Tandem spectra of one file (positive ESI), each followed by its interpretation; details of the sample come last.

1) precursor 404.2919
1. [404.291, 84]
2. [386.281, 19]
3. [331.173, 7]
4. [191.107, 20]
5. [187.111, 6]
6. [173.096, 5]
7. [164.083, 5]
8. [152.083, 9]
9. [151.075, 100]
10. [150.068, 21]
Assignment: Losses from the precursor: H2O to 386.281. Low-mass fragments fit 151.075 C9H11O2+. Candidate ion formulas, none certain: C21H43NO4P+, score 0.41; C23H38N3O3+, score 0.39. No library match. It comes off at 561 s.

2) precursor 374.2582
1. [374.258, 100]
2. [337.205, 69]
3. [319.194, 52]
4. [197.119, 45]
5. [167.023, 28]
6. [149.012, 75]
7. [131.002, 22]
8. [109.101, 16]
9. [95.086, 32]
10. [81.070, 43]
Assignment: Low-mass fragments fit 109.101 C8H13+, 95.086 C7H11+, 81.070 C6H9+. No confident formula. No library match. It comes off at 561 s.

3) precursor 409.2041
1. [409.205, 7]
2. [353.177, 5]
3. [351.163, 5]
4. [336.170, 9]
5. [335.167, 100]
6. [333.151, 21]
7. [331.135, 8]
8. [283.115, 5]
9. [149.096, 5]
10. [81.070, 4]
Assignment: Candidate ion formulas, none certain: C22H33O5S+, score 0.31. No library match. It comes off at 563 s.

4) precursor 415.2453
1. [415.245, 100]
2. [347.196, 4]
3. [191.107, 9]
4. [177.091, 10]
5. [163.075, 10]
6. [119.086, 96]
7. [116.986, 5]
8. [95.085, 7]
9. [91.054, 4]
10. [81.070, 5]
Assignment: Low-mass fragments fit 119.086 C9H11+, 95.085 C7H11+, 81.070 C6H9+. No confident formula. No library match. It comes off at 564 s.

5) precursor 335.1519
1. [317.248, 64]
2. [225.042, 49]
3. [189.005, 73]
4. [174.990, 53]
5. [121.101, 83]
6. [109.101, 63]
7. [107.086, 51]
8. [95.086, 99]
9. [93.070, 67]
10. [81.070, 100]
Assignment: Low-mass fragments fit 109.101 C8H13+, 107.086 C8H11+, 95.086 C7H11+, 93.070 C7H9+, 81.070 C6H9+. No confident formula. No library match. It comes off at 569 s.

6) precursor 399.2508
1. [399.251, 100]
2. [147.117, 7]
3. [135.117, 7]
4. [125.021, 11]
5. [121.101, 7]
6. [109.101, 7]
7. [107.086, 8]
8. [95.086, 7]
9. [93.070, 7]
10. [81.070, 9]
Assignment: Low-mass fragments fit 147.117 C11H15+, 109.101 C8H13+, 107.086 C8H11+, 95.086 C7H11+, 93.070 C7H9+, 81.070 C6H9+. No confident formula. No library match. It comes off at 571 s.

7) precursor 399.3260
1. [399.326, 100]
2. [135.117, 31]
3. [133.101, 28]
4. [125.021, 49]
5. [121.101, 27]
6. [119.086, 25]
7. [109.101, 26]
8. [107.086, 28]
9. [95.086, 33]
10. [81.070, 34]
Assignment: Ion C27H43O2+, likely [M+H-2H2O]+ of C27H46O4; structure open. Class: Steroids and steroid derivatives. Estimated probability 0.71. It comes off at 572 s.
Ranked candidates: 10% 3beta,7beta-Dihydroxy-5beta-cholestan-26-oic acid, CC(CCCC(C)C1CCC2C3C(O)CC4CC(O)CCC4(C)C3CCC12C)C(=O)O as [M+H-2H2O]+ | 10% 3-hydroxy-5-cholestenoic acid, CC(CCCC(C)C1CCC2C3CC=C4CC(O)CCC4(C)C3CCC12C)C(=O)O as [M+H-H2O]+ | 80% none of these

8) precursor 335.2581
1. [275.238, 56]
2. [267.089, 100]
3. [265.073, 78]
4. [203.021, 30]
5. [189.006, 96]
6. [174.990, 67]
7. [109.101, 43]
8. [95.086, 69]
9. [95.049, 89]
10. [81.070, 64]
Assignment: Losses from the precursor: C2H4O2 to 275.238. Ion formula C21H35O3+; adduct and structure open. Another ion of the same compound would help confirm this. It comes off at 577 s.

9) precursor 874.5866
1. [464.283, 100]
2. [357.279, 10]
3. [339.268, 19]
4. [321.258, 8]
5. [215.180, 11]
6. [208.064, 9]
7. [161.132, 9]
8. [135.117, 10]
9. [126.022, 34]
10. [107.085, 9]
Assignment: Peaks explained: 464.283 C26H42NO4S+, 339.268 C24H35O+, 215.180 C16H23+, 126.022 C2H8NO3S+. Ion C50H84NO9S+, likely [M+H]+ of C50H83NO9S; structure open. Class: Steroids and steroid derivatives. Estimated probability 0.85. It comes off at 578 s.
Ranked candidates for C50H83NO9S [M+H]+: 22% CC(CCC(=O)OC1CCC2(C)C(CCC3C2CC(O)C2(C)C(C(C)CCC(=O)NCCS(=O)(=O)O)CCC32)C1)C1CCC2C3C(O)CC4CC(O)CCC4(C)C3CCC12C | 12% CC(CCC(=O)OC1CCC2(C)C(CCC3C2CC(O)C2(C)C(C(C)CCC(=O)NCCS(=O)(=O)O)CCC32)C1)C1CCC2C3CCC4CC(O)CCC4(C)C3CC(O)C12C (in silico) | 9% CC(CCC(=O)OC1CCC2(C)C(C1)CC(O)C1C2CCC2(C)C(C(C)CCC(=O)NCCS(=O)(=O)O)CCC12)C1CCC2C3C(O)CC4CC(O)CCC4(C)C3CCC12C | 4% CC(CCC(=O)OC1CC2CC(O)CCC2(C)C2CCC3(C)C(C(C)CCC(=O)NCCS(=O)(=O)O)CCC3C12)C1CCC2C3C(O)CC4CC(O)CCC4(C)C3CCC12C | 53% none of these

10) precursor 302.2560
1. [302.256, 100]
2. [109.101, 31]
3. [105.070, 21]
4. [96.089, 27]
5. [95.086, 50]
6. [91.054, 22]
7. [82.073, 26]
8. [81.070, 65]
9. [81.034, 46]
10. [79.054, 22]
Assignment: Tentative composition C21H33O+. What was isolated is the M+1 isotope of that ion. Estimated probability 0.88. It comes off at 579 s.

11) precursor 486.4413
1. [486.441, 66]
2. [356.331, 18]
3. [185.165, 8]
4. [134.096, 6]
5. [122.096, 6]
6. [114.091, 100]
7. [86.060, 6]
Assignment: Low-mass fragments fit 134.096 C9H12N+, 122.096 C8H12N+, 114.091 C6H12NO+, 86.060 C4H8NO+. Candidate ion formulas, none certain: C31H56N3O+, score 0.75. Top candidate: [M+H]+ of C31H55N3O. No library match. It comes off at 579 s.

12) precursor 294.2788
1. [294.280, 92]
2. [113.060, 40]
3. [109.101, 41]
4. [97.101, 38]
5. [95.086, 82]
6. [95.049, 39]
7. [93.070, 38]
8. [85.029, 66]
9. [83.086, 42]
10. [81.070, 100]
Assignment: Tentative composition C19H36NO+. Estimated probability 0.55. It comes off at 580 s.

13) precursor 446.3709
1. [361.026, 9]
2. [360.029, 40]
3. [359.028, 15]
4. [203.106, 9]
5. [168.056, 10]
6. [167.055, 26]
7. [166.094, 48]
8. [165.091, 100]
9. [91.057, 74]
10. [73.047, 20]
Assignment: Low-mass fragments fit 168.056 C10H6N3+, 165.091 C10H13O2+. No confident formula. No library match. It comes off at 580 s.

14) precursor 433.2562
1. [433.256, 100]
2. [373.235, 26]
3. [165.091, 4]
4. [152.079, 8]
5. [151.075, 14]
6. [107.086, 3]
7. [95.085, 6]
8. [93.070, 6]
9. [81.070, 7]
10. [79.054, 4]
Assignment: Losses from the precursor: C2H4O2 to 373.235. Tentative composition C23H38NaO6+. Another ion of the same compound would help confirm this. Estimated probability 0.72. It comes off at 581 s.

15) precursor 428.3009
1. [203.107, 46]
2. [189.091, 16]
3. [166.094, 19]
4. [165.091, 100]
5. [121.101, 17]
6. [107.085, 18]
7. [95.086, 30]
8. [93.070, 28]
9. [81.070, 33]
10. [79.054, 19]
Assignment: Tentative composition C23H42NO6+. Estimated probability 0.74. It comes off at 581 s.

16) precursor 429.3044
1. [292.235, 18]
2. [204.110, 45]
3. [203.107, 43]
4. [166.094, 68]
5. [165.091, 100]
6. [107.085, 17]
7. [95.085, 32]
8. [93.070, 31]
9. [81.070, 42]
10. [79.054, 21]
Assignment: Tentative composition C23H42NO6+. What was isolated is the M+1 isotope of that ion. Estimated probability 0.70. It comes off at 582 s.

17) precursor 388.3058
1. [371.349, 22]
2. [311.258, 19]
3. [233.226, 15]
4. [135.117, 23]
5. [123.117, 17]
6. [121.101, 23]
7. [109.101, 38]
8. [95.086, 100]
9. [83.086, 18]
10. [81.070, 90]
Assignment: Tentatively 1,4r-diacetoxy-2r-hydroxy-n-heptadeca-16-ene, C=CCCCCCCCCCCCC(CC(O)COC(C)=O)OC(C)=O or a related isomer (C21H38O5, [M+NH4]+). Class: Fatty Acyls. Estimated probability 0.50. It comes off at 583 s.
Ranked candidates for C21H38O5 [M+NH4]+: 23% 1,4r-diacetoxy-2r-hydroxy-n-heptadeca-16-ene, C=CCCCCCCCCCCCC(CC(O)COC(C)=O)OC(C)=O | 10% 1,2r-diacetoxy-4r-hydroxy-n-heptadeca-16-ene, C=CCCCCCCCCCCCC(O)CC(COC(C)=O)OC(C)=O | 6% [(2R,4R)-2-acetyloxy-1-hydroxyheptadec-16-en-4-yl] acetate, C=CCCCCCCCCCCCC(CC(CO)OC(C)=O)OC(C)=O | 61% none of these

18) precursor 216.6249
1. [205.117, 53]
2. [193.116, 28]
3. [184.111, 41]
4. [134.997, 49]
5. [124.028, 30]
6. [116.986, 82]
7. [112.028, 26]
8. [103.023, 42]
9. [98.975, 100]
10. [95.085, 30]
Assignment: No confident formula. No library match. It comes off at 586 s.

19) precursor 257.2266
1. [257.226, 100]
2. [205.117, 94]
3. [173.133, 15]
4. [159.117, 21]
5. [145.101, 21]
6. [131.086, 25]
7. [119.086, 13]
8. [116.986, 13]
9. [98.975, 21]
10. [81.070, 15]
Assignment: Ion formula C19H29+; adduct and structure open. It comes off at 586 s.

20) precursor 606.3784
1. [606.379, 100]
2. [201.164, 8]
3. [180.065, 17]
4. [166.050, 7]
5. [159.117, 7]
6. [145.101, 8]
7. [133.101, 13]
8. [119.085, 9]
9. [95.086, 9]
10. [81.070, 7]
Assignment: Low-mass fragments fit 159.117 C12H15+, 145.101 C11H13+, 119.085 C9H11+, 95.086 C7H11+, 81.070 C6H9+. Candidate ion formulas, none certain: C37H52NO6+, score 0.82; C30H57NO9P+, score 0.17. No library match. It comes off at 587 s.

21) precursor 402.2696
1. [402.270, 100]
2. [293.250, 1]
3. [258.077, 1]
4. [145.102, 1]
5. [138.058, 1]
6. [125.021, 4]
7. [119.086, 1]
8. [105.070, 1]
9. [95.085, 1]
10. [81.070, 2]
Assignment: Low-mass fragments fit 119.086 C9H11+, 105.070 C8H9+, 95.085 C7H11+, 81.070 C6H9+. No confident formula. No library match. It comes off at 588 s.

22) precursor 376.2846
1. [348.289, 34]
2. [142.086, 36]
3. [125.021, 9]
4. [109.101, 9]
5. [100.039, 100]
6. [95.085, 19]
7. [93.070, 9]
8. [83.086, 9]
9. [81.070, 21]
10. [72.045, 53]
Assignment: Losses from the precursor: CO to 348.289. Candidate ion formulas, none certain: C23H38NO3+, score 0.90. If C23H38NO3+: fragments: 100.039 C4H6NO2+, 72.045 C3H6NO+. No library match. It comes off at 593 s.

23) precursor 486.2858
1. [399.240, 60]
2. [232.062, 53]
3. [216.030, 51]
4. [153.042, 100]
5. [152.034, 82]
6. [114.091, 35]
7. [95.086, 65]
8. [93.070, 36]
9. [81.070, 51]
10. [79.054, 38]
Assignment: Low-mass fragments fit 114.091 C6H12NO+, 95.086 C7H11+, 93.070 C7H9+, 81.070 C6H9+, 79.054 C6H7+. Candidate ion formulas, none certain: C28H40NO6+, score 0.74. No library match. It comes off at 594 s.

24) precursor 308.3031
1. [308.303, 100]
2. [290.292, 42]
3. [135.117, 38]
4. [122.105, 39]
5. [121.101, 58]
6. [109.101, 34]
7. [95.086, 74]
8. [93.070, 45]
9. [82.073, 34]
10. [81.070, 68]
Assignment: Losses from the precursor: H2O to 290.292. Tentative composition C21H39O+. What was isolated is the M+1 isotope of that ion. Estimated probability 0.68. It comes off at 596 s.

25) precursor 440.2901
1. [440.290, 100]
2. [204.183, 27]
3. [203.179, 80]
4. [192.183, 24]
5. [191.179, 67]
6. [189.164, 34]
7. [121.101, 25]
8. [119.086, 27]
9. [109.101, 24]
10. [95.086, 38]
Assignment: Low-mass fragments fit 119.086 C9H11+, 109.101 C8H13+, 95.086 C7H11+. Candidate ion formulas, none certain: C26H38N3O3+, score 0.14. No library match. It comes off at 601 s.

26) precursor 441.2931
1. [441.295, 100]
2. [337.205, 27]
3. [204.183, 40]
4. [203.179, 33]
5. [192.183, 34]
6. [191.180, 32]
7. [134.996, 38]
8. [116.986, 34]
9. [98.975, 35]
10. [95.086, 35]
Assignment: Low-mass fragments fit 95.086 C7H11+. No confident formula. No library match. It comes off at 603 s.

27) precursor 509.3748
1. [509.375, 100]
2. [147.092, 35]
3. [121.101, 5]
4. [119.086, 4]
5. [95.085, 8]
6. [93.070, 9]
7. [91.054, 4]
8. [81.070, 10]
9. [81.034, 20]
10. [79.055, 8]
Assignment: Low-mass fragments fit 147.092 C9H11N2+, 119.086 C9H11+, 95.085 C7H11+, 93.070 C7H9+, 91.054 C7H7+, 81.070 C6H9+, 81.034 C5H5O+, 79.055 C6H7+. Candidate ion formulas, none certain: C32H49N2O3+, score 0.30. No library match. It comes off at 604 s.

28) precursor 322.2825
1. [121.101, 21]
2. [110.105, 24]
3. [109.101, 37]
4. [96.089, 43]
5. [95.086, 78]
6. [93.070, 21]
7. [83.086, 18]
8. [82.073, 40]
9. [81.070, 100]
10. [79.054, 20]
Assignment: Ion formula C21H37O2+; adduct and structure open. What was isolated is the M+1 isotope of that ion. Estimated probability 0.98. It comes off at 605 s.

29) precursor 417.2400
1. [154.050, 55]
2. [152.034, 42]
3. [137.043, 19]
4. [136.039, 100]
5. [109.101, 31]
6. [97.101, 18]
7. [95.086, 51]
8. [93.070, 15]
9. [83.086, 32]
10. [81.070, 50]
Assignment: Low-mass fragments fit 154.050 C7H8NO3+, 109.101 C8H13+, 97.101 C7H13+, 95.086 C7H11+, 93.070 C7H9+, 83.086 C6H11+, 81.070 C6H9+. No confident formula. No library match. It comes off at 610 s.

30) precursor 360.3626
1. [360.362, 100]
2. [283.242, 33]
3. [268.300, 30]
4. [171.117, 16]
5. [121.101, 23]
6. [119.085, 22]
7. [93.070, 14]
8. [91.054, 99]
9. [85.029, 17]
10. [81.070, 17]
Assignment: [M]+ of C25H46N; probably Cetalkonium, CCCCCCCCCCCCCCCC[N+](C)(C)Cc1ccccc1 or a near isomer. Class: Benzene and substituted derivatives. Estimated probability 0.81. It comes off at 611 s.
Ranked candidates for C25H46N [M]+: 81% Cetalkonium, CCCCCCCCCCCCCCCC[N+](C)(C)Cc1ccccc1 | 19% none of these

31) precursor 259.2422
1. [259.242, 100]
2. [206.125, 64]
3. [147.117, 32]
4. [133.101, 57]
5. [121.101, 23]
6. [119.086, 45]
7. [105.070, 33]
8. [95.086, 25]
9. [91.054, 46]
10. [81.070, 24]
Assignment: Ion formula C19H31+; adduct and structure open. Estimated probability 1.00. It comes off at 615 s.

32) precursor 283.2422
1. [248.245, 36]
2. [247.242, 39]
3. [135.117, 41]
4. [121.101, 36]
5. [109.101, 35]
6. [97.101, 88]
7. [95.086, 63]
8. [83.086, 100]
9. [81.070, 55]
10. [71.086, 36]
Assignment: Tentative composition C21H31+. Estimated probability 0.53. It comes off at 616 s.

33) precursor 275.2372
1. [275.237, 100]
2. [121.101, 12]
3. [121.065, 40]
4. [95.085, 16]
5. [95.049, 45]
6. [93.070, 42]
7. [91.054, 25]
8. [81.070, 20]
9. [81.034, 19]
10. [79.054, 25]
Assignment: Low-mass fragments fit 121.065 C8H9O+, 95.085 C7H11+, 95.049 C6H7O+, 93.070 C7H9+, 91.054 C7H7+, 81.070 C6H9+, 81.034 C5H5O+, 79.054 C6H7+. Commonly read as 91.054 (benzyl or tropylium), though other structures fit. No confident formula. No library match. It comes off at 618 s.

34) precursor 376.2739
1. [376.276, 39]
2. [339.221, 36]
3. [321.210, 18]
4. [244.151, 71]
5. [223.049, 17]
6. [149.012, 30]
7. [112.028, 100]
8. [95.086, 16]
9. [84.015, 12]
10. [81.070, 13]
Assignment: Low-mass fragments fit 95.086 C7H11+, 81.070 C6H9+. No confident formula. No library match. It comes off at 620 s.

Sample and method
The study covers: Homo sapiens, Solanum lycopersicum
Instrument: Q Exactive
Sample metadata: material: human fecal extract; method: C18 chromatography, positive mode, Q Exactive; group: mixture percent fecal 1_fecal 2_tomato_serum: 100_0_0_0; extract: 70/30 methanol/water, SPE
Data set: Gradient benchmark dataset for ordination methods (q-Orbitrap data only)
